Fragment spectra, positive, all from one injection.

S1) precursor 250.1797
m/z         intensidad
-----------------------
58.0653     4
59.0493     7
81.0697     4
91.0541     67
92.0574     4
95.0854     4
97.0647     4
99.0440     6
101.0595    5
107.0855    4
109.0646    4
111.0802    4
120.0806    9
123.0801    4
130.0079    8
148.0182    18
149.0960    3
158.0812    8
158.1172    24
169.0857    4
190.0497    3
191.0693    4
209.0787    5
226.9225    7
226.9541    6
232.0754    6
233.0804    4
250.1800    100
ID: Ion C15H24NO2+, likely [M]+ of C15H24NO2; structure open. Retention 69 s.
Annotated peaks: 250.1800 = C15H24NO2+ precursor; 158.1172 = C8H16NO2+ loss of C7H8; 149.0960 = C10H13O+ loss of C5H11NO; 123.0801 = C8H11O+ loss of C7H13NO; 120.0806 = C8H10N+ loss of C7H14O2; 111.0802 = C7H11O+ loss of C8H13NO; 109.0646 = C7H9O+ loss of C8H15NO; 107.0855 = C8H11+ loss of C7H13NO2; 101.0595 = C5H9O2+ loss of C10H15N; 99.0440 = C5H7O2+ loss of C10H17N; 97.0647 = C6H9O+ loss of C9H15NO; 95.0854 = C7H11+ loss of C8H13NO2; 91.0541 = C7H7+ loss of C8H17NO2; 81.0697 = C6H9+ loss of C9H15NO2; 59.0493 = C3H7O+ loss of C12H17NO; 58.0653 = C3H8N+ loss of C12H16O2
Candidates for C15H24NO2 [M]+, with the chance of each: trimethyl-(5-oxo-5-phenylmethoxypentyl)azanium, C[N+](C)(C)CCCCC(=O)OCc1ccccc1, p=13%; C[N+](C)(CCCCCC(=O)O)Cc1ccccc1 (in silico), p=4%; something else, p=83%

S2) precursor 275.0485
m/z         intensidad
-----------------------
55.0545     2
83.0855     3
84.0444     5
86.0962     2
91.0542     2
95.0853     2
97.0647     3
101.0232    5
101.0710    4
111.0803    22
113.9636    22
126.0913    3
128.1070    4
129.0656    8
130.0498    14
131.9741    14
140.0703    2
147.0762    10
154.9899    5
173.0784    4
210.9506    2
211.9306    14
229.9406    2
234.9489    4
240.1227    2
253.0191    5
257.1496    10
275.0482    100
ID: [M+H]+ of C13H10N2O3S; a weak lead is Ensulizole, O=S(=O)(O)c1ccc2nc(-c3ccccc3)[nH]c2c1 or something close to it. Retention 70 s.

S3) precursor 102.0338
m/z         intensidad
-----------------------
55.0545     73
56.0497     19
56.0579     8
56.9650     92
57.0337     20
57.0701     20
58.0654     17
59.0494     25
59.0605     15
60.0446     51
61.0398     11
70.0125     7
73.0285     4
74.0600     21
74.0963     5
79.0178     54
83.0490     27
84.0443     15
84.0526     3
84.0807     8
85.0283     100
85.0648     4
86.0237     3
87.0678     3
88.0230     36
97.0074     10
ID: No confident formula. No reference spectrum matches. Retention 70 s.

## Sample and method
Source given for the study: built environment
Mass spectrometer: Q Exactive
Sample: method: C18 positive ESI Q Exactive Plus; surface location: stair_handrail; material: metal surface swab; extract: 50% ethanol; setting: research building
Project: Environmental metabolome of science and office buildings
Tags: built environment
